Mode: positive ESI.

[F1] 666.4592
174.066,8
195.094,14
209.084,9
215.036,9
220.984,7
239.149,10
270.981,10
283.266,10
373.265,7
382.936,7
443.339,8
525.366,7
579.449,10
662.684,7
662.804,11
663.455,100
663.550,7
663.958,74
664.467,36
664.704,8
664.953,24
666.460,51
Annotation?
No confident match or formula. Retention 10.2 min.

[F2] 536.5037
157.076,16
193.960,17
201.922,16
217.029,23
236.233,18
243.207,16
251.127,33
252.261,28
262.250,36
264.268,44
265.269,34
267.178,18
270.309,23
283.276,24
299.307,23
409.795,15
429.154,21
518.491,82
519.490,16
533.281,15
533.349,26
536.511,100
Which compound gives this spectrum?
Mass differences fit H2O to 518.491. Small ions: 157.076 C10H9N2+. Retention 9.4 min.

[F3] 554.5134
82.945,10
95.088,10
109.102,10
135.109,11
252.278,11
253.177,11
253.273,22
264.268,100 [C18H34N+]
265.275,22
313.300,10
350.181,10
518.489,48 [C34H64NO2+ (2 H2O lost)]
536.503,93 [C34H66NO3+ (H2O lost)]
536.558,10
537.511,27
538.511,11
551.304,13
551.568,13
551.600,12
552.361,10
552.562,19
552.639,21
What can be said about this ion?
C34H68NO4+; most likely C34H67NO4 as [M+H]+. No structure assigned. Likely class: Sphingolipids. (p = 0.89). Retention 9.4 min.

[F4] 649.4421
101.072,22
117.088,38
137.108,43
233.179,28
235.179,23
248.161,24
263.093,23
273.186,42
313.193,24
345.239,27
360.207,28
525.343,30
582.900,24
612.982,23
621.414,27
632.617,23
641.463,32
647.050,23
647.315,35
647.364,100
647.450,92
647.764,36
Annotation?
Unknown. Retention 9.4 min.

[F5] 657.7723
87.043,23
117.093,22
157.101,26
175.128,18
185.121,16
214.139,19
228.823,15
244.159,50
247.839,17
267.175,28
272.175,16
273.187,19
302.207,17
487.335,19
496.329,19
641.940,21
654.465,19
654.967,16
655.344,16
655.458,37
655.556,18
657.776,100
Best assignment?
Small ions: 157.101 C12H13+, 87.043 C4H7O2+. Retention 9.5 min.
